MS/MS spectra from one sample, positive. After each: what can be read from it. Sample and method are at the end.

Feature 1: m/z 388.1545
strong (>30%): 176.082 [C9H10N3O+] 148.051 [C7H6N3O+]
medium (5-30%): 388.155 [C19H23ClN5O2+ precursor] 177.084 148.088 [C8H10N3+] 149.056
weak (<5%): 133.077 253.110
Assignment: [M+H]+ of C19H22ClN5O2; best candidate, uncertain: 4'-hydroxytrazodone, O=c1n(CCCN2CCN(c3ccc(O)c(Cl)c3)CC2)nc2ccccn12. Estimated probability 0.63. Retention time: 3.6 min.
Candidates for C19H22ClN5O2 [M+H]+, with the chance of each: 63% 4'-hydroxytrazodone, O=c1n(CCCN2CCN(c3ccc(O)c(Cl)c3)CC2)nc2ccccn12 | 4% O=c1n(CCC[N+]2([O-])CCN(c3cccc(Cl)c3)CC2)nc2ccccn12 | 33% other

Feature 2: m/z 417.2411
strong (>30%): 155.011 [C3H8O5P+] 98.984 [H4O4P+]
medium (5-30%): 263.238 [C18H31O+] 95.086 [C7H11+] 163.148 [C12H19+] 109.101 [C8H13+] 245.227 [C18H29+] 81.070 [C6H9+] 137.133 [C10H17+] 107.087 [C8H11+] 123.118 [C9H15+] 147.116 151.147 121.101 [C9H13+] 133.101 [C10H13+] 175.149 [C13H19+] 119.086 [C9H11+] 161.134
Assignment: Ion formula probably C21H38O6P+. Estimated probability 0.64. Retention time: 7.5 min.
Candidates for C21H37O6P [M+H]+, with the chance of each: 43% CPA(18:2(9Z,12Z)/0:0), CCCCCC=CCC=CCCCCCCCC(=O)OCC1COP(=O)(O)O1 | 57% other

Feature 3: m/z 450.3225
strong (>30%): 414.299 339.270 [C24H35O+] 201.163 [C15H21+] 321.258 [C24H33+]
medium (5-30%): 415.303 158.083 [C7H12NO3+] 161.133 [C12H17+] 340.272 177.128 [C12H17O+] 147.116 215.180 [C16H23+] 149.134 [C11H17+] 213.168 135.116 107.086 [C8H11+] 175.150 [C13H19+] 202.167 85.066 [C5H9O+]
Assignment: The ion is C26H44NO5+. Class: Steroids and steroid derivatives. Estimated probability 1.00. Retention time: 5.8 min.

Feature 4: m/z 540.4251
strong (>30%): 340.322 [C21H42NO2+]
medium (5-30%): 283.264 [C18H35O2+] 123.118 [C9H15+] 540.425 [C31H58NO6+ precursor] 341.329 102.091 [C5H12NO+] 366.336 [C23H44NO2+]
weak (<5%): 284.266 342.327 422.393 507.306 337.213
Assignment: Likely formula C31H57NO6 ([M+H]+, ion C31H58NO6+). Class: Fatty Acyls. Estimated probability 0.81. Retention time: 7.8 min.
Candidates for C31H57NO6 [M+H]+, with the chance of each: 23% CCCCCCCCCCCCCCCC(=O)OCCN1C(C)(C)CC(OC(=O)CCC(=O)O)CC1(C)C (in silico) | 77% other

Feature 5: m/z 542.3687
strong (>30%): 180.102 [C10H14NO2+] 226.107 [C11H16NO4+] 506.349 [C29H48NO6+ (loss of 2 H2O)] 478.353 [C28H48NO5+ (loss of CH2O2 + H2O)] 244.119 [C11H18NO5+] 198.114 [C10H16NO3+] 524.361 [C29H50NO7+ (loss of H2O)] 125.048 [C6H7NO2+•]
medium (5-30%): 507.356 [C29H49NO6+•] 216.124 [C10H18NO4+] 479.353 262.128 130.086 [C6H12NO2+] 525.365 227.111 118.086 [C5H12NO2+] 245.125 152.105
Assignment: Likely formula C29H51NO8 ([M+H]+, ion C29H52NO8+). Estimated probability 0.77. Retention time: 7.1 min.

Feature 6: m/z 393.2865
strong (>30%): 376.261 [C21H34N3O3+ (loss of NH3)]
medium (5-30%): 377.263 302.188 [C19H26O3+•] 292.204 [C16H26N3O2+] 209.129 [C11H17N2O2+] 293.190
weak (<5%): 275.174 378.268 358.250 218.129
Assignment: [M+NH4]+ of C21H33N3O3; best candidate, uncertain: CC(C)(C)C(=O)Nc1cc(NC(=O)C(C)(C)C)cc(NC(=O)C(C)(C)C)c1. Class: Benzene and substituted derivatives. Estimated probability 0.67. Retention time: 6.1 min.
Candidates for C21H33N3O3 [M+NH4]+, with the chance of each: 67% CC(C)(C)C(=O)Nc1cc(NC(=O)C(C)(C)C)cc(NC(=O)C(C)(C)C)c1 | 5% N-[3,5-bis(2-methylbutanoylamino)phenyl]-2-methylbutanamide, CCC(C)C(=O)Nc1cc(NC(=O)C(C)CC)cc(NC(=O)C(C)CC)c1 | 28% other

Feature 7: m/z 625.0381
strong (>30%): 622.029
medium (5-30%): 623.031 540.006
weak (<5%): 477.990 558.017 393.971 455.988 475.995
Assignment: Reads as inorganic or metal-containing ion. This scan alone may not settle the call. Estimated probability 0.78. Retention time: 0.1 min.

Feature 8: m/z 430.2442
strong (>30%): 216.123 [C10H18NO4+] 159.066 [C7H11O4+]
medium (5-30%): 123.118 [C9H15+] 217.126 115.039 [C5H7O3+] 430.242 [C21H36NO8+ precursor] 99.044 [C5H7O2+] 102.091 [C5H12NO+] 81.070 [C6H9+] 242.138 [C12H20NO4+]
weak (<5%): 124.122 160.068 176.093
Assignment: [M+H]+ of C21H35NO8, probably COC(=O)CCC(=O)OCCN1C(C)(C)CC(OC(=O)CCC(=O)OC)CC1(C)C. Class: Carboxylic acids and derivatives. Estimated probability 0.78. Retention time: 4.0 min.
Candidates for C21H35NO8 [M+H]+, with the chance of each: 78% COC(=O)CCC(=O)OCCN1C(C)(C)CC(OC(=O)CCC(=O)OC)CC1(C)C | 22% other

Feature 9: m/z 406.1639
strong (>30%): 210.087 [C9H12N3O3+] 182.056 [C7H8N3O3+] 406.165 [C19H25ClN5O3+ precursor]
medium (5-30%): 211.093
weak (<5%): 176.084 [C8H15ClNO+] 212.100 166.060
Assignment: Ion formula probably C19H25ClN5O3+. Estimated probability 0.57. Retention time: 3.7 min.

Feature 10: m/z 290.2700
strong (>30%): 242.248 [C15H32NO+ (loss of CH4O2)] 290.269 [C16H36NO3+ precursor]
medium (5-30%): 88.076 [C4H10NO+] 243.251
weak (<5%): 272.256 118.087 122.081 187.116 244.257
Assignment: Likely formula C16H35NO3 ([M+H]+, ion C16H36NO3+). Estimated probability 0.81. Retention time: 5.8 min.
Candidates for C16H35NO3 [M+H]+, with the chance of each: 46% N,N-bis(2-hydroxyethyl)dodecan-1-amine oxide, CCCCCCCCCCCC[N+]([O-])(CCO)CCO | 54% other

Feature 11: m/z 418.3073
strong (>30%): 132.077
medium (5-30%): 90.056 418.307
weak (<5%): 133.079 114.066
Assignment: Candidate ion formulas, none certain: C24H40N3O3+, score 0.58. Top candidate: [M+H]+ of C24H39N3O3. Assuming C24H40N3O3+: fragments: 132.077 C4H10N3O2+, 90.056 C3H8NO2+. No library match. Retention time: 7.0 min.

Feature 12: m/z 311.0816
strong (>30%): 156.077 [C6H10N3O2+] 108.045 [C6H6NO+] 156.012 [C6H6NO2S+]
medium (5-30%): 92.050 [C6H6N+] 311.081 [C12H15N4O4S+ precursor] 154.061 [C6H8N3O2+] 245.104 [C12H13N4O2+ (loss of H2O2S)] 218.024 [C6H8N3O4S+ (loss of C6H7N)] 173.059 155.069 157.080
weak (<5%): 141.054 230.080 127.050 157.015 157.049 109.047 93.055
Assignment: [M+H]+ of C12H14N4O4S, probably Sulfadimethoxine, COc1cc(NS(=O)(=O)c2ccc(N)cc2)nc(OC)n1. Estimated probability 0.79. Retention time: 4.4 min.
Candidates for C12H14N4O4S [M+H]+, with the chance of each: 79% Sulfadimethoxine, COc1cc(NS(=O)(=O)c2ccc(N)cc2)nc(OC)n1 | 9% sulphamoprine, COc1cc(OC)nc(NS(=O)(=O)c2ccc(N)cc2)n1 | 5% Sulfadoxine, COc1ncnc(NS(=O)(=O)c2ccc(N)cc2)c1OC | 7% other

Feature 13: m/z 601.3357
strong (>30%): 341.306 [C21H41O3+]
medium (5-30%): 342.309 155.011 [C3H8O5P+]
weak (<5%): 343.314 267.267 98.984 173.021 335.073
Assignment: Likely the lipid LPI 18:0 (C27H53O12P, [M+H]+). Estimated probability 0.78. Retention time: 7.5 min.

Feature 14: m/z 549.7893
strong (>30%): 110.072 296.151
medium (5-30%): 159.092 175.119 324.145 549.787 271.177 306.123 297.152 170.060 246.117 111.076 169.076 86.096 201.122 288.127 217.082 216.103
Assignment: By mass alone: 159.092 C10H11N2+, 110.072 C5H8N3+. Possible markers: 159.092 (tryptophan immonium), 110.072 (histidine immonium). No formula scored well. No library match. Retention time: 3.7 min.

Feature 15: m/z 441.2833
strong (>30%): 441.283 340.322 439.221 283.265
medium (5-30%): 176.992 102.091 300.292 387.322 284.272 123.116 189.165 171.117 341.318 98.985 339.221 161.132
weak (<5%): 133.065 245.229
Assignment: By mass alone: 171.117 C13H15+, 161.132 C12H17+, 123.116 C9H15+. No formula scored well. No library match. Retention time: 7.6 min.

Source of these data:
Species: Homo sapiens
Mass spectrometer: maXis
Study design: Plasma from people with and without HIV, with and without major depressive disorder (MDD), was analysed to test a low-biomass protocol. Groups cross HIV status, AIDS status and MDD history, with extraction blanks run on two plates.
Run details: material: blood plasma; clinical group: HIV-, Current MDD
Data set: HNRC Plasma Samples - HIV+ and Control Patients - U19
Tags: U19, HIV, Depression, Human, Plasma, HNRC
